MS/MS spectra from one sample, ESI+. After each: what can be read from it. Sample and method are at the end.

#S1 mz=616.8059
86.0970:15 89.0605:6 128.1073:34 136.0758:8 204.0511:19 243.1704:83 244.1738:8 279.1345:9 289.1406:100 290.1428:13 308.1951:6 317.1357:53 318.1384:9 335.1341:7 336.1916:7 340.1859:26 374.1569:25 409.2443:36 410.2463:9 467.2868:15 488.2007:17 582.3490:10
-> Low-mass fragments fit 89.0605 C4H9O2+, 86.0970 C5H12N+. Possible markers: 86.0970 (leucine or isoleucine immonium). Retention 565 s.

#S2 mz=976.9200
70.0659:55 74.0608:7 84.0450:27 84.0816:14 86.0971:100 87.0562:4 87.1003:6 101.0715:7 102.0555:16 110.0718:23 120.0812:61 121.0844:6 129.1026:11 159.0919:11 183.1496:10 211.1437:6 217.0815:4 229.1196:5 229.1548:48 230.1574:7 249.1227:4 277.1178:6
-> Low-mass fragments fit 159.0919 C10H11N2+, 120.0812 C8H10N+, 110.0718 C5H8N3+, 102.0555 C4H8NO2+, 101.0715 C4H9N2O+, 86.0971 C5H12N+, 84.0816 C5H10N+, 84.0450 C4H6NO+, 74.0608 C3H8NO+, 70.0659 C4H8N+. Possible markers: 120.0812 (phenylalanine immonium), 110.0718 (histidine immonium), 86.0971 (leucine or isoleucine immonium). Retention 565 s.

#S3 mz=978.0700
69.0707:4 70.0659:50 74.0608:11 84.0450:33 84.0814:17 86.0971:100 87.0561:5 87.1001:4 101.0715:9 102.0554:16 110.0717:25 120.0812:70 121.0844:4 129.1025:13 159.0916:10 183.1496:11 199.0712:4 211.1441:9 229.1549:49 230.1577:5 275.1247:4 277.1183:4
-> Low-mass fragments fit 159.0916 C10H11N2+, 120.0812 C8H10N+, 110.0717 C5H8N3+, 102.0554 C4H8NO2+, 101.0715 C4H9N2O+, 86.0971 C5H12N+, 84.0814 C5H10N+, 84.0450 C4H6NO+, 74.0608 C3H8NO+, 70.0659 C4H8N+. Possible markers: 120.0812 (phenylalanine immonium), 110.0717 (histidine immonium), 86.0971 (leucine or isoleucine immonium). Retention 568 s.

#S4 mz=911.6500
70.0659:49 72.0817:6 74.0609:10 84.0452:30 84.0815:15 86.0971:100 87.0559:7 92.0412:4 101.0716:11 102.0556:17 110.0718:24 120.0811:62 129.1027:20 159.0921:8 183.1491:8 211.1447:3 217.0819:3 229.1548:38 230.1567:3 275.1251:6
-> Low-mass fragments fit 159.0921 C10H11N2+, 120.0811 C8H10N+, 110.0718 C5H8N3+, 102.0556 C4H8NO2+, 101.0716 C4H9N2O+, 87.0559 C3H7N2O+, 86.0971 C5H12N+, 84.0815 C5H10N+, 84.0452 C4H6NO+, 74.0609 C3H8NO+, 72.0817 C4H10N+, 70.0659 C4H8N+. Possible markers: 120.0811 (phenylalanine immonium), 110.0718 (histidine immonium), 86.0971 (leucine or isoleucine immonium). Retention 569 s.

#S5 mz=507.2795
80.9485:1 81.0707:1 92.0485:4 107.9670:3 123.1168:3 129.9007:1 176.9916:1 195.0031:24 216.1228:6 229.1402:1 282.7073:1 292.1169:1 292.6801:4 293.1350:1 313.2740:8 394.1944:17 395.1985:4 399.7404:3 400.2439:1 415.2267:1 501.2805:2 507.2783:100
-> Low-mass fragments fit 123.1168 C9H15+, 81.0707 C6H9+. Retention 569 s.

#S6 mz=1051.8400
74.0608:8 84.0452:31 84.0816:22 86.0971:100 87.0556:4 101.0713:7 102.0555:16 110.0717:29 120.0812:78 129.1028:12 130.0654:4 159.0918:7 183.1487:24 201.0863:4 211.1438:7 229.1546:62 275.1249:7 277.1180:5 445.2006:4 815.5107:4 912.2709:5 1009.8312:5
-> Low-mass fragments fit 159.0918 C10H11N2+, 129.1028 C6H13N2O+, 120.0812 C8H10N+, 110.0717 C5H8N3+, 102.0555 C4H8NO2+, 101.0713 C4H9N2O+, 86.0971 C5H12N+, 84.0816 C5H10N+, 84.0452 C4H6NO+, 74.0608 C3H8NO+. Possible markers: 120.0812 (phenylalanine immonium), 110.0717 (histidine immonium), 86.0971 (leucine or isoleucine immonium). Retention 567 s.

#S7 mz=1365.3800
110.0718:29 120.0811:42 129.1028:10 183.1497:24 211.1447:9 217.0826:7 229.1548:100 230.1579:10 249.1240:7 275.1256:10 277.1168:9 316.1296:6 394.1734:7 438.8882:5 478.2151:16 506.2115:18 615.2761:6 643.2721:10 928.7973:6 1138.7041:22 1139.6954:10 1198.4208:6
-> Low-mass fragments fit 129.1028 C6H13N2O+, 120.0811 C8H10N+, 110.0718 C5H8N3+. Possible markers: 120.0811 (phenylalanine immonium), 110.0718 (histidine immonium). Retention 563 s.

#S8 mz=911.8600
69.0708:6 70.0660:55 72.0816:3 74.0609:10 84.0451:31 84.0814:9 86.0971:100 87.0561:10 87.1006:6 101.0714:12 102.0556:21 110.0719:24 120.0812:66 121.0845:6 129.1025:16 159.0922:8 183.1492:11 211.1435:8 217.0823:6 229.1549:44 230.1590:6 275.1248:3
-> Low-mass fragments fit 159.0922 C10H11N2+, 120.0812 C8H10N+, 102.0556 C4H8NO2+, 101.0714 C4H9N2O+, 87.0561 C3H7N2O+, 86.0971 C5H12N+, 84.0814 C5H10N+, 84.0451 C4H6NO+, 74.0609 C3H8NO+, 70.0660 C4H8N+, 69.0708 C5H9+. Possible markers: 120.0812 (phenylalanine immonium), 86.0971 (leucine or isoleucine immonium), 84.0451 (glutamate or glutamine fragment). Retention 567 s.

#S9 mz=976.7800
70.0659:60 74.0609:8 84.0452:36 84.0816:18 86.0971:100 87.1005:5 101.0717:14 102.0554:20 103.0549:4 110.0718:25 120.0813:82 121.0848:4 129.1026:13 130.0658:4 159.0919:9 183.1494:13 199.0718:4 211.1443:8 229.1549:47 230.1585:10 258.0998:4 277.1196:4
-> Low-mass fragments fit 159.0919 C10H11N2+, 120.0813 C8H10N+, 110.0718 C5H8N3+, 102.0554 C4H8NO2+, 101.0717 C4H9N2O+, 86.0971 C5H12N+, 84.0816 C5H10N+, 84.0452 C4H6NO+, 74.0609 C3H8NO+, 70.0659 C4H8N+. Possible markers: 120.0813 (phenylalanine immonium), 110.0718 (histidine immonium), 86.0971 (leucine or isoleucine immonium). Retention 567 s.

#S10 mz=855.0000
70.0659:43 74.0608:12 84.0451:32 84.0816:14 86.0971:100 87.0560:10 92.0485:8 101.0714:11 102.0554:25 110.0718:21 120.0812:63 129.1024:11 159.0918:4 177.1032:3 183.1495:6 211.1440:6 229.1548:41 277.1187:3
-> Low-mass fragments fit 120.0812 C8H10N+, 110.0718 C5H8N3+, 102.0554 C4H8NO2+, 101.0714 C4H9N2O+, 87.0560 C3H7N2O+, 86.0971 C5H12N+, 84.0816 C5H10N+, 84.0451 C4H6NO+, 74.0608 C3H8NO+, 70.0659 C4H8N+. Possible markers: 120.0812 (phenylalanine immonium), 110.0718 (histidine immonium), 86.0971 (leucine or isoleucine immonium). Retention 568 s.

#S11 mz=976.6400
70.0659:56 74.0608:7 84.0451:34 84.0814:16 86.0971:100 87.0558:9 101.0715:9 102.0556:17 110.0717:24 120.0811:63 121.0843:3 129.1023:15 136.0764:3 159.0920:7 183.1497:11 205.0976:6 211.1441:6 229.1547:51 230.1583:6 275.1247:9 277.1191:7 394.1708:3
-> Low-mass fragments fit 159.0920 C10H11N2+, 120.0811 C8H10N+, 110.0717 C5H8N3+, 102.0556 C4H8NO2+, 101.0715 C4H9N2O+, 87.0558 C3H7N2O+, 86.0971 C5H12N+, 84.0814 C5H10N+, 84.0451 C4H6NO+, 74.0608 C3H8NO+, 70.0659 C4H8N+. Possible markers: 120.0811 (phenylalanine immonium), 110.0717 (histidine immonium), 86.0971 (leucine or isoleucine immonium). Retention 564 s.

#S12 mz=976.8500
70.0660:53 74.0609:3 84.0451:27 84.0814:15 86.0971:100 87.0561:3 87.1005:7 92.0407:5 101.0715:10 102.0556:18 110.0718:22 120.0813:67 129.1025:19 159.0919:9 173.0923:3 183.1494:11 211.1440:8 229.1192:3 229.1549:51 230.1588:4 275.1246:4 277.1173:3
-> Low-mass fragments fit 159.0919 C10H11N2+, 120.0813 C8H10N+, 110.0718 C5H8N3+, 102.0556 C4H8NO2+, 101.0715 C4H9N2O+, 86.0971 C5H12N+, 84.0814 C5H10N+, 84.0451 C4H6NO+, 70.0660 C4H8N+. Possible markers: 120.0813 (phenylalanine immonium), 110.0718 (histidine immonium), 86.0971 (leucine or isoleucine immonium). Retention 566 s.

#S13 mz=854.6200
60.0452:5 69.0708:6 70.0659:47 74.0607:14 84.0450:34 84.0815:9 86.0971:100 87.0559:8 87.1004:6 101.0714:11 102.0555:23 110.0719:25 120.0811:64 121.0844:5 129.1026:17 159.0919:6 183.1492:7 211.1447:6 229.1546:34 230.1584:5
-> Low-mass fragments fit 159.0919 C10H11N2+, 120.0811 C8H10N+, 110.0719 C5H8N3+, 102.0555 C4H8NO2+, 101.0714 C4H9N2O+, 87.0559 C3H7N2O+, 86.0971 C5H12N+, 84.0815 C5H10N+, 84.0450 C4H6NO+, 74.0607 C3H8NO+, 70.0659 C4H8N+, 69.0708 C5H9+, 60.0452 C2H6NO+. Possible markers: 120.0811 (phenylalanine immonium), 110.0719 (histidine immonium), 86.0971 (leucine or isoleucine immonium). Retention 562 s.

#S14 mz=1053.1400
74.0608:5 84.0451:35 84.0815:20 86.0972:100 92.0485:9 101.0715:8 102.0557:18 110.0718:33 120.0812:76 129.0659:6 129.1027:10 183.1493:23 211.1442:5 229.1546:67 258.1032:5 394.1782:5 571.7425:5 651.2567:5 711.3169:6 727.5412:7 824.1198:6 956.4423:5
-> Low-mass fragments fit 129.0659 C5H9N2O2+, 120.0812 C8H10N+, 110.0718 C5H8N3+, 102.0557 C4H8NO2+, 101.0715 C4H9N2O+, 86.0972 C5H12N+, 84.0815 C5H10N+, 84.0451 C4H6NO+, 74.0608 C3H8NO+. Possible markers: 120.0812 (phenylalanine immonium), 110.0718 (histidine immonium), 86.0972 (leucine or isoleucine immonium). Retention 572 s.

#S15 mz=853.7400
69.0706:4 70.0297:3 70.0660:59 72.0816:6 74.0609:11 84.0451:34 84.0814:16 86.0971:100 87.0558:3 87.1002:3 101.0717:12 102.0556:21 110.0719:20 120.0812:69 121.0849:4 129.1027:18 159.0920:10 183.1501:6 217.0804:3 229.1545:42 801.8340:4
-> Low-mass fragments fit 159.0920 C10H11N2+, 120.0812 C8H10N+, 102.0556 C4H8NO2+, 101.0717 C4H9N2O+, 86.0971 C5H12N+, 84.0814 C5H10N+, 84.0451 C4H6NO+, 74.0609 C3H8NO+, 72.0816 C4H10N+, 70.0660 C4H8N+. Possible markers: 120.0812 (phenylalanine immonium), 86.0971 (leucine or isoleucine immonium), 84.0814 (lysine or pipecolate immonium). Retention 574 s.

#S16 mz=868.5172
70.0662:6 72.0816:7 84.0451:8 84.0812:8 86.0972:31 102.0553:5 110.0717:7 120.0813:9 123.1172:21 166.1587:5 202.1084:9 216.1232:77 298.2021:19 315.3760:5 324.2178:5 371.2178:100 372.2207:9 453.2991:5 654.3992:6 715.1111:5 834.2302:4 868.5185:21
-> Low-mass fragments fit 123.1172 C9H15+, 120.0813 C8H10N+, 110.0717 C5H8N3+, 102.0553 C4H8NO2+, 86.0972 C5H12N+, 84.0812 C5H10N+, 84.0451 C4H6NO+, 72.0816 C4H10N+, 70.0662 C4H8N+. Possible markers: 86.0972 (leucine or isoleucine immonium). Retention 575 s.

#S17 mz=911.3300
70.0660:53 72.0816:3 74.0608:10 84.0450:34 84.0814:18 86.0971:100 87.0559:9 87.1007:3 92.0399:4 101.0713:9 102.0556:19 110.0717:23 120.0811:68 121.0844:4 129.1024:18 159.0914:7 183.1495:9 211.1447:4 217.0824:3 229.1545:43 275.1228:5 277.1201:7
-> Low-mass fragments fit 120.0811 C8H10N+, 110.0717 C5H8N3+, 102.0556 C4H8NO2+, 101.0713 C4H9N2O+, 87.0559 C3H7N2O+, 86.0971 C5H12N+, 84.0814 C5H10N+, 84.0450 C4H6NO+, 74.0608 C3H8NO+, 70.0660 C4H8N+. Possible markers: 120.0811 (phenylalanine immonium), 110.0717 (histidine immonium), 86.0971 (leucine or isoleucine immonium). Retention 570 s.

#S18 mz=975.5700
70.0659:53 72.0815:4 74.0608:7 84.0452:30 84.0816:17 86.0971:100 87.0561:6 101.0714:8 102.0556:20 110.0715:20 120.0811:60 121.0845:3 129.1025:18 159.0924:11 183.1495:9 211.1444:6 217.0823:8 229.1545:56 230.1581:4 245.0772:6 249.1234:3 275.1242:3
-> Low-mass fragments fit 159.0924 C10H11N2+, 120.0811 C8H10N+, 110.0715 C5H8N3+, 102.0556 C4H8NO2+, 101.0714 C4H9N2O+, 87.0561 C3H7N2O+, 86.0971 C5H12N+, 84.0816 C5H10N+, 84.0452 C4H6NO+, 74.0608 C3H8NO+, 70.0659 C4H8N+. Possible markers: 120.0811 (phenylalanine immonium), 110.0715 (histidine immonium), 86.0971 (leucine or isoleucine immonium). Retention 563 s.

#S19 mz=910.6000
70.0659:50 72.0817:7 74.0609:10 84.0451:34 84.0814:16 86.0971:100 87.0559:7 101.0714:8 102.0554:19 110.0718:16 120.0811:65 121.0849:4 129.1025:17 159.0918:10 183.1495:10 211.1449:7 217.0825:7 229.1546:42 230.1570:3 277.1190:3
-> Low-mass fragments fit 159.0918 C10H11N2+, 120.0811 C8H10N+, 110.0718 C5H8N3+, 102.0554 C4H8NO2+, 101.0714 C4H9N2O+, 87.0559 C3H7N2O+, 86.0971 C5H12N+, 84.0814 C5H10N+, 84.0451 C4H6NO+, 74.0609 C3H8NO+, 72.0817 C4H10N+, 70.0659 C4H8N+. Possible markers: 120.0811 (phenylalanine immonium), 110.0718 (histidine immonium), 86.0971 (leucine or isoleucine immonium). Retention 566 s.

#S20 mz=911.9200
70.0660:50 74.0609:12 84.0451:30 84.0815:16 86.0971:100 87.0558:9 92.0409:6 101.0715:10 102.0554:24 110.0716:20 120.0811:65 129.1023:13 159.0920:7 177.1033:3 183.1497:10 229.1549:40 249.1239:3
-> Low-mass fragments fit 159.0920 C10H11N2+, 120.0811 C8H10N+, 110.0716 C5H8N3+, 102.0554 C4H8NO2+, 101.0715 C4H9N2O+, 87.0558 C3H7N2O+, 86.0971 C5H12N+, 84.0815 C5H10N+, 84.0451 C4H6NO+, 74.0609 C3H8NO+, 70.0660 C4H8N+. Possible markers: 120.0811 (phenylalanine immonium), 110.0716 (histidine immonium), 86.0971 (leucine or isoleucine immonium). Retention 568 s.

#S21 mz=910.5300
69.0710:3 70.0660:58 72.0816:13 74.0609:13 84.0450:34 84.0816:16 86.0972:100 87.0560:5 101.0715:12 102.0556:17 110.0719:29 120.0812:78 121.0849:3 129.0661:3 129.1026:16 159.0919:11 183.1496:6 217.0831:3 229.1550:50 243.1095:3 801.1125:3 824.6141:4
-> Low-mass fragments fit 159.0919 C10H11N2+, 120.0812 C8H10N+, 102.0556 C4H8NO2+, 101.0715 C4H9N2O+, 86.0972 C5H12N+, 84.0816 C5H10N+, 84.0450 C4H6NO+, 74.0609 C3H8NO+, 72.0816 C4H10N+, 70.0660 C4H8N+. Possible markers: 120.0812 (phenylalanine immonium), 86.0972 (leucine or isoleucine immonium), 84.0816 (lysine or pipecolate immonium). Retention 574 s.

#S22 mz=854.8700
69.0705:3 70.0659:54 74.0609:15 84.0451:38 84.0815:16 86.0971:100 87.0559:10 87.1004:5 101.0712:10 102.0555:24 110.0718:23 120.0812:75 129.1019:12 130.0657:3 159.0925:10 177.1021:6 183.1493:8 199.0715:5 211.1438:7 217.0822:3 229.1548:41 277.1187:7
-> Low-mass fragments fit 159.0925 C10H11N2+, 120.0812 C8H10N+, 110.0718 C5H8N3+, 102.0555 C4H8NO2+, 101.0712 C4H9N2O+, 87.0559 C3H7N2O+, 86.0971 C5H12N+, 84.0815 C5H10N+, 84.0451 C4H6NO+, 74.0609 C3H8NO+, 70.0659 C4H8N+. Possible markers: 120.0812 (phenylalanine immonium), 110.0718 (histidine immonium), 86.0971 (leucine or isoleucine immonium). Retention 562 s.

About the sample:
Species: Nostoc punctiforme
MS platform: Q Exactive
Preparation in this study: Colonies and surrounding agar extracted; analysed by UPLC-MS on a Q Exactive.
Sample metadata: genotype: wild type; extract: colony and surrounding agar; strain: ATCC 29133 (PCC 73102)
Data set: Nostoc punctiforme ATCC 29133
